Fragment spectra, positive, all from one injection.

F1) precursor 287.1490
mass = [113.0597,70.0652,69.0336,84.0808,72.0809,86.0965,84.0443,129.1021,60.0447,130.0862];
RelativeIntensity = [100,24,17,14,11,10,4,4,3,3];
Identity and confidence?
Fragments with one fitting formula: 113.0597 C6H9O2+, 86.0965 C5H12N+, 84.0808 C5H10N+, 72.0809 C4H10N+, 70.0652 C4H8N+, 69.0336 C4H5O+. Formula candidates: C15H19N4O2+ 0.18. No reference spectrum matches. It comes off at 2.2 min.

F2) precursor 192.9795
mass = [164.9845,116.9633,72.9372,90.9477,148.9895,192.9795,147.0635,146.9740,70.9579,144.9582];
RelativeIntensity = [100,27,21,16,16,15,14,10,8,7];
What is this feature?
Reads as iron adduct ion (FeC4H9O5+). It comes off at 2.2 min.

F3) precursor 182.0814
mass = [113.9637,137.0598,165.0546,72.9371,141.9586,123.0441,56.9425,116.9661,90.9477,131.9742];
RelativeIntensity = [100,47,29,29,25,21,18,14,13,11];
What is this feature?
Ion formula probably C9H12NO3+. This scan alone may not settle the call. Much of the strong signal is not assigned to this ion. It comes off at 2.2 min.

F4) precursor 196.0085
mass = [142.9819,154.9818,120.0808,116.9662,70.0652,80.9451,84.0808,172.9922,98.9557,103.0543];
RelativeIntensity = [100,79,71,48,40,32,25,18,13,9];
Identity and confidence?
Reads as metal adduct ion. It comes off at 2.2 min.

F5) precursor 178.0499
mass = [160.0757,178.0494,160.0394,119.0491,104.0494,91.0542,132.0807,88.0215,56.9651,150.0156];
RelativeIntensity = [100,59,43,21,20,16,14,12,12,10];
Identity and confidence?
Ion formula C9H8NO3+; adduct and structure open. It comes off at 2.2 min.

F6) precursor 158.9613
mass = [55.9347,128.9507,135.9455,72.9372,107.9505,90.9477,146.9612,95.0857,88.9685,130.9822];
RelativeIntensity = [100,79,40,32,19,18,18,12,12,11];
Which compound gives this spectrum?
Reads as inorganic or metal-containing ion. It comes off at 2.2 min.

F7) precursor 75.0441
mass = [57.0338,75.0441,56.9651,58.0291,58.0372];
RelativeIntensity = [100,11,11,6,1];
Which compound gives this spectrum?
C3H7O2+; most likely C3H6O2 as [M+H]+. No structure assigned. It comes off at 2.2 min.
Ranked candidates: propionate, CCC(=O)O as [M+H]+: 21%; Reuterin, O=CCCO as [M+H]+: 13%; Hydroxyacetone, CC(=O)CO as [M+H]+: 11%; Glycerol, OCC(O)CO as [M+H-H2O]+: 5%; not listed: 50%
Peak formulas, by exact mass: 57.0338 = C3H5O+ (loss of H2O); 75.0441 = C3H7O2+ precursor

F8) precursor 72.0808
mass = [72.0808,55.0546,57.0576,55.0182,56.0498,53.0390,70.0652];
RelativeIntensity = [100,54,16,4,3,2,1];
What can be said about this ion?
Ion formula C4H10N+; adduct and structure open. It comes off at 2.2 min.
Peak formulas, by exact mass: 55.0546 = C4H7+ (loss of NH3); 56.0498 = C3H6N+ (loss of CH4); 72.0808 = C4H10N+ precursor

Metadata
MS platform: Q Exactive
Run type: pooled QC
Method: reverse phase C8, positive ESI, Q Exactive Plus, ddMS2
Title: Mice GIMap Large-Intestine Positive
MassIVE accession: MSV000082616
